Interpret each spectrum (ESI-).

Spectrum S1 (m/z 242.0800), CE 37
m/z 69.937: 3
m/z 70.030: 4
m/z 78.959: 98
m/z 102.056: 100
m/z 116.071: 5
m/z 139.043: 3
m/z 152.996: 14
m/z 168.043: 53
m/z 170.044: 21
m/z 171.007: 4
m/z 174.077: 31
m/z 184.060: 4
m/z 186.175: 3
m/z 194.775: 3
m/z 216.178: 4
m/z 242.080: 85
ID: Candidate ion formulas, none certain: C7H17NO6P- 0.85. Top candidate: [M-H]- of C7H18NO6P. If C7H17NO6P-: fragments: 171.007 C3H8O6P-, 168.043 C4H11NO4P-, 152.996 C3H6O5P-, 116.071 C5H10NO2-, 102.056 C4H8NO2-, 78.959 O3P-. The spectrum may be mixed. Elutes at 248 s.

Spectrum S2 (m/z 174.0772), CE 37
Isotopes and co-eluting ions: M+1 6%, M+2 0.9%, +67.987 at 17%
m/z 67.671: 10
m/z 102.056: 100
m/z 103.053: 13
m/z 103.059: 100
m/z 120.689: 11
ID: C7H12NO4-; most likely C7H13NO4 as [M-H]-. No structure assigned. Much of the strong signal is not assigned to this ion. Elutes at 249 s.

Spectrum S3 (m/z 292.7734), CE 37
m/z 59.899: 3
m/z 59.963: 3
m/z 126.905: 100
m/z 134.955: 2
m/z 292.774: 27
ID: Likely inorganic or metal-containing ion. Elutes at 252 s.

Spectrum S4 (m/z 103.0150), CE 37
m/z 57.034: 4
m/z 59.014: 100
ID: C2H3N2O3-; most likely C2H4N2O3 as [M-H]-. No structure assigned. The spectrum may be mixed. Elutes at 254 s.

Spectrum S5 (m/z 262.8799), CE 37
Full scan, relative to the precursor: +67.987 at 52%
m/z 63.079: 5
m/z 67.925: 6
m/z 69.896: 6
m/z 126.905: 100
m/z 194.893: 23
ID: Likely inorganic or metal-containing ion. Elutes at 246 s.

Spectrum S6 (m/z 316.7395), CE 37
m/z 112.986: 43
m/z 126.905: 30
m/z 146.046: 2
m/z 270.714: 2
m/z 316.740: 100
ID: Likely inorganic or metal-containing ion. Elutes at 246 s.

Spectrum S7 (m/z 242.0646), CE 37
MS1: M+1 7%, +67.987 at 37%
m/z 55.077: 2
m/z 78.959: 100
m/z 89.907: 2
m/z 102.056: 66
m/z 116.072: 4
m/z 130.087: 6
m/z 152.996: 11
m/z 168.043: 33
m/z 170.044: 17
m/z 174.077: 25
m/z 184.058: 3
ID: Unassigned. Elutes at 242 s.

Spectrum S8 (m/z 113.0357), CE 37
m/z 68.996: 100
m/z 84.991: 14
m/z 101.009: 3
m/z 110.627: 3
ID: Ion formula probably C4H5N2O2-. Much of the strong signal is not assigned to this ion. The spectrum may be mixed. Elutes at 239 s.

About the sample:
Organism or sample type: Mus musculus
Acquired on: Thermo Q Exactive Plus Orbitrap
Genotype: GLS2 knockout
Treatment: 5 mM glutamine resupply after glutamine-free medium
Material: primary hepatocytes
Time: 60 min after glutamine
Sample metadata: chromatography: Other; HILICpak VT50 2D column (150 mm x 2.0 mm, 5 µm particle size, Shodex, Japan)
Study: GLS2KO vs WT mouse hepatocytes
Repository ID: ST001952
